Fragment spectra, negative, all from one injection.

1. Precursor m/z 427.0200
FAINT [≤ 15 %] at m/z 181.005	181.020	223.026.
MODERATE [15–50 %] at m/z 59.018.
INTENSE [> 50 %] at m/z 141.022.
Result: Probably not a sample metabolite as such: salt cluster ion, C10H16O11Na5-. RT = 310 s

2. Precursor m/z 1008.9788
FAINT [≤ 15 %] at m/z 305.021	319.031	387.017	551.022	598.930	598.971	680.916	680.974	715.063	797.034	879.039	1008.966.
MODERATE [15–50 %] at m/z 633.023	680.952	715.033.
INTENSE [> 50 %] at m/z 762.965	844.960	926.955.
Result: Probably not a sample metabolite as such: salt cluster ion, C22H36O26PNa8K2-. This scan alone may not settle the call. RT = 311 s

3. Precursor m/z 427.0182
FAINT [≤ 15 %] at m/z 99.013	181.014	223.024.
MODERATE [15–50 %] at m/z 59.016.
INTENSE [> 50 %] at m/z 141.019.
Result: Probably not a sample metabolite as such: salt cluster ion, C10H16O11Na5-. RT = 311 s

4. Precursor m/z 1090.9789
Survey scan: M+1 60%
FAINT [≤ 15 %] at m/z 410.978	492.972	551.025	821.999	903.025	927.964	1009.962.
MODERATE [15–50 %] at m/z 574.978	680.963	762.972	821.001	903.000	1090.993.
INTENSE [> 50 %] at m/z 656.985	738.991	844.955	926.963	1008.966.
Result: Probably not a sample metabolite as such: salt cluster ion, C24H39O28PNa9K2-. This scan alone may not settle the call. RT = 313 s

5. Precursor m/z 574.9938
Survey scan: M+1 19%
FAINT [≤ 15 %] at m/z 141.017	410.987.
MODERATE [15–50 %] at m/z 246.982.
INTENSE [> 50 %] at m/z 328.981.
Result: Likely inorganic or metal-containing ion. RT = 316 s

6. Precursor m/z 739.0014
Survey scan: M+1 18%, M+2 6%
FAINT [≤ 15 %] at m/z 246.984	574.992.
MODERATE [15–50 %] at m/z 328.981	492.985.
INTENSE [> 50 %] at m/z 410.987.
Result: Probably not a sample metabolite as such: salt cluster ion, C14H23N2O21Na8-. RT = 316 s

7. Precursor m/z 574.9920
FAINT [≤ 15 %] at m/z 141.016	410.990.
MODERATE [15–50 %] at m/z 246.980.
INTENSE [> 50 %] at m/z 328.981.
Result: Likely inorganic or metal-containing ion. RT = 319 s

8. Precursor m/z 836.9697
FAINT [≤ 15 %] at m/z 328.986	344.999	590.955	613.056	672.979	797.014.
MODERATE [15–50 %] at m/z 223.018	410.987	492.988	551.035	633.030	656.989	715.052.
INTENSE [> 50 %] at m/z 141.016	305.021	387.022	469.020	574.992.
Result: Probably not a sample metabolite as such: salt cluster ion, C16H26N2O23Na8K-. RT = 319 s

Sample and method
Organism or sample type: Homo sapiens
MS platform: ABI Sciex 6600 TripleTOF
Genotype: circLARP2 knockout
Material: Cultured cells
Strain: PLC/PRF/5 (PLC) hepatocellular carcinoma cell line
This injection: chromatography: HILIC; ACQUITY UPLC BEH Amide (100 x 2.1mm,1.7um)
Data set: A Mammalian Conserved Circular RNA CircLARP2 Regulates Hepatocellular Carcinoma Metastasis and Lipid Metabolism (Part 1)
